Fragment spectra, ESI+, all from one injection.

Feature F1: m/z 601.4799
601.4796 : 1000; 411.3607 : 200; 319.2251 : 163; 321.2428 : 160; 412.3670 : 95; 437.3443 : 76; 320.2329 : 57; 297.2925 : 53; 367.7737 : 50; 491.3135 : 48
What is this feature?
Tentative composition C36H66NaO5+. Another ion of the same compound would help confirm this. Elutes at 10.1 min.

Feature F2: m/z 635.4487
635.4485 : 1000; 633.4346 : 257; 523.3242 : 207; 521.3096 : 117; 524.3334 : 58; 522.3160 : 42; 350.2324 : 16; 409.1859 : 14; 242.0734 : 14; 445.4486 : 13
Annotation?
Tentative composition C35H64NaO8+. Another ion of the same compound would help confirm this. Elutes at 10.2 min.
Peaks: 521.3096 C27H46NaO8+ | 523.3242 C27H48NaO8+ | 635.4485 C35H64NaO8+ (precursor)

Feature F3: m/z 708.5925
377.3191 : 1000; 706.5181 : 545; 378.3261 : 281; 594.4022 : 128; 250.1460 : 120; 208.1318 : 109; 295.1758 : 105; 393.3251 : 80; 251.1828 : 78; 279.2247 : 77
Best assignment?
Tentative composition C46H78NO4+. A better scan would help confirm this. Elutes at 10.4 min.
Peaks: 377.3191 C28H41+ | 378.3261 C28H42+•

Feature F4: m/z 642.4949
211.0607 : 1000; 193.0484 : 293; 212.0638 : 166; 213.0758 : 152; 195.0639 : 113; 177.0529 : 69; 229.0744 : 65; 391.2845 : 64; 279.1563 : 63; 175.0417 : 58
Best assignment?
Ion C36H68NO8+, likely [M+NH4]+ of C36H64O8; structure open. Another ion of the same compound would help confirm this. Elutes at 10.4 min.
Peaks: 193.0484 C10H9O4+ | 211.0607 C10H11O5+ | 213.0758 C10H13O5+

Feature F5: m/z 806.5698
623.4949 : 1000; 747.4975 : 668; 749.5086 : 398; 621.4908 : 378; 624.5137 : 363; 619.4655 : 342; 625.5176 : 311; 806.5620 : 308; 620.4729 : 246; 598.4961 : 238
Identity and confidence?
Tentatively the lipid PC O-36:4;O (C44H82NO8P, [M+Na]+). A better scan would help confirm this. Elutes at 10.4 min.
Peaks: 749.5086 C41H75NaO8P+ (C3H7N lost) | 806.5620 C44H82NNaO8P+ (precursor)

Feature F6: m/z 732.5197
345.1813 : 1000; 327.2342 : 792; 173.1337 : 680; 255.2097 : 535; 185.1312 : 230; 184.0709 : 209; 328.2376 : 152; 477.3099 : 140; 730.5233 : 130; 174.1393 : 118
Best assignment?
Composition C46H70NO6+; not identified further. A better scan would help confirm this. Elutes at 10.4 min.

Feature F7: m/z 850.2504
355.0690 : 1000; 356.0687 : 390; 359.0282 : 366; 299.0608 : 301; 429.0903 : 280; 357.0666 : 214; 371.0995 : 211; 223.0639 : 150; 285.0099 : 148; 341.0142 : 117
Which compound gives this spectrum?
Reads as siloxane background ion. Elutes at 10.5 min.

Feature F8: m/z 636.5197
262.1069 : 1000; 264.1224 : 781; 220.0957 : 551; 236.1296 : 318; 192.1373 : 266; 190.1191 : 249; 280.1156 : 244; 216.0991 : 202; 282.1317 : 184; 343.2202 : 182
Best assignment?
Tentative composition C38H70NO6+. Elutes at 10.5 min.
Peaks: 192.1373 C12H18NO+ | 220.0957 C12H14NO3+ | 262.1069 C14H16NO4+ | 264.1224 C14H18NO4+

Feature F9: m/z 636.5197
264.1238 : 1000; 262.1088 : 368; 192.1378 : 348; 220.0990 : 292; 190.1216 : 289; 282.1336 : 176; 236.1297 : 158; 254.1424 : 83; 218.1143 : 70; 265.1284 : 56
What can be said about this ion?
Tentative composition C38H70NO6+. A better scan would help confirm this. Elutes at 10.5 min.
Peaks: 190.1216 C12H16NO+ | 192.1378 C12H18NO+ | 264.1238 C14H18NO4+ | 282.1336 C14H20NO5+

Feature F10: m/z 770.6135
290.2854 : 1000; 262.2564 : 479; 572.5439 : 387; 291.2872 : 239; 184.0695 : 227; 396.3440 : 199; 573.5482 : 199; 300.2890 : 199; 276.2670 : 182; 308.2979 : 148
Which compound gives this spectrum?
Tentative composition C44H84NO9+. Elutes at 10.5 min.

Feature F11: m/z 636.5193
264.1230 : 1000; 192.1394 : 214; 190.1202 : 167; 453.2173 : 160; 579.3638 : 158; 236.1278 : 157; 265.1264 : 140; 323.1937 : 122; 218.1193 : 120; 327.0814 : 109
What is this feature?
Tentative composition C38H70NO6+. A better scan would help confirm this. Elutes at 10.5 min.
Peaks: 236.1278 C13H18NO3+ | 264.1230 C14H18NO4+

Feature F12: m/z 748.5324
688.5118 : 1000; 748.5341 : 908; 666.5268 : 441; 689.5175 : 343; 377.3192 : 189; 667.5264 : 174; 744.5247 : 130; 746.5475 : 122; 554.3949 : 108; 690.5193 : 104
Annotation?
Tentative composition C41H75NNaO9+. Another ion of the same compound would help confirm this. Elutes at 10.5 min.
Peaks: 688.5118 C39H71NNaO7+ (C2H4O2 lost) | 748.5341 C41H75NNaO9+ (precursor)

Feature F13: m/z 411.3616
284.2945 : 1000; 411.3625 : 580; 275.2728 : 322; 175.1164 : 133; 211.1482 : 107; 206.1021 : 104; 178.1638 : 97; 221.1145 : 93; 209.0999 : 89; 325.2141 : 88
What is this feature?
Composition C29H47O+; not identified further. A better scan would help confirm this. Elutes at 10.6 min.

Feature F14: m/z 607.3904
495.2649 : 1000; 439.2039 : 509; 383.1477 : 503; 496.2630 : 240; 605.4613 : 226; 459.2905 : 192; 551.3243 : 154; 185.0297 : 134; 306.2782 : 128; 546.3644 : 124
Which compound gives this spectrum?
Tentative composition C38H56O4P+. Elutes at 10.6 min.

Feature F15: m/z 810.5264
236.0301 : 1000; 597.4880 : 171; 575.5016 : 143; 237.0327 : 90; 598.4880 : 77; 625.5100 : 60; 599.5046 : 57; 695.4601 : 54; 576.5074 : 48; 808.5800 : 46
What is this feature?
Ion C42H78NNaO10P+, likely [M+Na]+ of C42H78NO10P; structure open. Likely class: Glycerophospholipids. Elutes at 10.7 min.
Peaks: 236.0301 C5H12NNaO6P+ | 597.4880 C39H65O4+ | 599.5046 C39H67O4+ | 695.4601 C37H69NaO8P+
Chance of each structure for C42H78NO10P [M+Na]+: CCCCCC=CCC=CCCCCCCCC(=O)OC(COC(=O)CCCCCCCCCCCCCCC)COP(=O)(O)OCCNC(C)C(=O)O: 30% | other: 70%

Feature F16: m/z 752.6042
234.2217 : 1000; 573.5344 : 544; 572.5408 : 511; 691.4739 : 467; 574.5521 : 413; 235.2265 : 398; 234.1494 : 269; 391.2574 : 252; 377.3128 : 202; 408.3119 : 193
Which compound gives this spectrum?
Tentative composition C44H82NO8+. Elutes at 10.7 min.
Peaks: 234.1494 C14H20NO2+ | 234.2217 C16H28N+ | 408.3119 C24H42NO4+ | 572.5408 C38H70NO2+

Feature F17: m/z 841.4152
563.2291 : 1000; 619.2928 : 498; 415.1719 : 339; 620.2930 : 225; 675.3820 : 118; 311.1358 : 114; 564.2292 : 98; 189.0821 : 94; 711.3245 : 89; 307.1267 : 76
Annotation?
Tentative composition C49H61O12+. A better scan would help confirm this. Elutes at 10.7 min.

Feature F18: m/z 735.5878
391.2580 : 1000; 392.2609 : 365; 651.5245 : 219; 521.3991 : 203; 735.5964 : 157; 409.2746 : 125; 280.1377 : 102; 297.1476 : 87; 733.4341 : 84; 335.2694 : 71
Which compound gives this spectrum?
Tentative composition C43H79N2O7+. Elutes at 10.8 min.
Peaks: 280.1377 C11H22NO7+ | 297.1476 C19H21O3+ | 335.2694 C20H35N2O2+ | 391.2580 C22H35N2O4+ | 651.5245 C42H69NO4+•

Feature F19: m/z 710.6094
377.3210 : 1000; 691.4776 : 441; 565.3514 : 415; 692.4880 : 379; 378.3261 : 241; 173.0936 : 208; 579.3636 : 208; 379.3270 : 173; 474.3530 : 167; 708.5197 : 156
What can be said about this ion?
Tentative composition C46H80NO4+. A better scan would help confirm this. Much of the strong signal is not assigned to this ion. Elutes at 10.9 min.

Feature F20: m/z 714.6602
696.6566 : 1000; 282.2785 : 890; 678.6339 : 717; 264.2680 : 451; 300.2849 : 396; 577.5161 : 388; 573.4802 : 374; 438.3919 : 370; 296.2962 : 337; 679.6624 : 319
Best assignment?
Composition C43H88NO6+; not identified further. A better scan would help confirm this. Elutes at 10.9 min.

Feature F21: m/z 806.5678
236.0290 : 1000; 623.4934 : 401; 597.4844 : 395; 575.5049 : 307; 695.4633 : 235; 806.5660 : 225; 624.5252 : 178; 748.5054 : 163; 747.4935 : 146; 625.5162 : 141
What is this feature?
Tentatively the lipid PC O-36:4;O (C44H82NO8P, [M+Na]+). A better scan would help confirm this. Elutes at 10.9 min.
Peaks: 236.0290 C5H12NNaO6P+ | 575.5049 C37H67O4+ | 747.4935 C41H73NaO8P+ (C3H9N lost) | 806.5660 C44H82NNaO8P+ (precursor)

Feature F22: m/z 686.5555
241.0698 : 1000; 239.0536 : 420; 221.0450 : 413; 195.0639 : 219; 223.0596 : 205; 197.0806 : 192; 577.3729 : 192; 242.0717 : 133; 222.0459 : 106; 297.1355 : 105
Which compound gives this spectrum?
Tentative composition C39H76NO8+. A better scan would help confirm this. Elutes at 11.0 min.
Peaks: 197.0806 C10H13O4+ | 221.0450 C11H9O5+ | 223.0596 C11H11O5+ | 241.0698 C11H13O6+

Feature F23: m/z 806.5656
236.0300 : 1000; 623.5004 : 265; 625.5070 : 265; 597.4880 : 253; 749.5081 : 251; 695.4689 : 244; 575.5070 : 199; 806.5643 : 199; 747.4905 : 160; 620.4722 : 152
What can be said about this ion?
Tentative composition C44H82NNaO8P+. Likely class: Glycerophospholipids. Elutes at 11.0 min.
Peaks: 236.0300 C5H12NNaO6P+ | 597.4880 C39H65O4+ | 747.4905 C41H73NaO8P+ (C3H9N lost) | 749.5081 C41H75NaO8P+ (C3H7N lost) | 806.5643 C44H82NNaO8P+ (precursor)

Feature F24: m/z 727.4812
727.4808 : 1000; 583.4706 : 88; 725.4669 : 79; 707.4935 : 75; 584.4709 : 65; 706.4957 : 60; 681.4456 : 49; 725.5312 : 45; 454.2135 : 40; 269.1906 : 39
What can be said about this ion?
Tentative composition C45H69NaO4P+. Another ion of the same compound would help confirm this. Elutes at 11.0 min.

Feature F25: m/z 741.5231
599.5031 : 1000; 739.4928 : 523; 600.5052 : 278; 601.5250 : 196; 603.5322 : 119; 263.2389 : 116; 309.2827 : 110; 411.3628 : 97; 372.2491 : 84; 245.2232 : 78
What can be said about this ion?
Tentative composition C41H75NO8P+. The selected precursor is its M+1 isotope peak. Elutes at 11.0 min.

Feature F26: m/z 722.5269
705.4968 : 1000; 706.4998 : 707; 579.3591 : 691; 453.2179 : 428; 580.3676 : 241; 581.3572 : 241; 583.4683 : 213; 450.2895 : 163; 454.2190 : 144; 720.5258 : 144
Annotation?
Tentative composition C45H73NO4P+. Another ion of the same compound would help confirm this. Elutes at 11.1 min.

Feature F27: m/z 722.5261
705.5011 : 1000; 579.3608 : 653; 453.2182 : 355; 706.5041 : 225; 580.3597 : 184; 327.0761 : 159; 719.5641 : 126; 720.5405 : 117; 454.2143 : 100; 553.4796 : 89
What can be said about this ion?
Tentative composition C45H73NO4P+. Another ion of the same compound would help confirm this. Elutes at 11.1 min.
Peaks: 453.2182 C27H34O4P+ | 454.2143 C26H33NO4P+ | 579.3608 C36H52O4P+ | 705.5011 C45H70O4P+ (NH3 lost)

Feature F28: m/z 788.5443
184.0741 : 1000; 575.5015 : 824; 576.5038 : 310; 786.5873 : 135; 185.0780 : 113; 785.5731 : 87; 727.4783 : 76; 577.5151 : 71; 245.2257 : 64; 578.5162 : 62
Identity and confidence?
Ion C42H79NO10P+, likely [M+H]+ of C42H78NO10P; structure open. Likely class: Glycerophospholipids. A better scan would help confirm this. Elutes at 11.2 min.
Peaks: 184.0741 C5H15NO4P+ | 245.2257 C18H29+ | 575.5015 C37H67O4+ | 578.5162 C36H68NO4+
Chance of each structure for C42H78NO10P [M+H]+: CCCCCC=CCC=CCCCCCCCC(=O)OC(COC(=O)CCCCCCCCCCCCCCC)COP(=O)(O)OCCNC(C)C(=O)O: 23% | other: 77%

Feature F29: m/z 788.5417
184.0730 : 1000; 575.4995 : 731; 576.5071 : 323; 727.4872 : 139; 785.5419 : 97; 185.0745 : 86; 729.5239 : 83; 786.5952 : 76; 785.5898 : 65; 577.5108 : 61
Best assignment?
Likely the lipid PS 36:2 (C42H78NO10P, [M+H]+). Elutes at 11.2 min.
Peaks: 184.0730 C5H15NO4P+ | 727.4872 C40H72O9P+ (C2H7NO lost)

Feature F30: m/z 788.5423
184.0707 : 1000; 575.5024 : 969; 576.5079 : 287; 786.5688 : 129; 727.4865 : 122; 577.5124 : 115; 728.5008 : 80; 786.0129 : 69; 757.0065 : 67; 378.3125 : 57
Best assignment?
Composition C42H79NO10P+; not identified further. Elutes at 11.3 min.

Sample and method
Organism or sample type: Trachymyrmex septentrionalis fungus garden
Mass spectrometer: maXis
Extract: dichloromethane/methanol
Material: fungus garden
Method: C18 reversed phase, ESI, maXis Q-TOF
Data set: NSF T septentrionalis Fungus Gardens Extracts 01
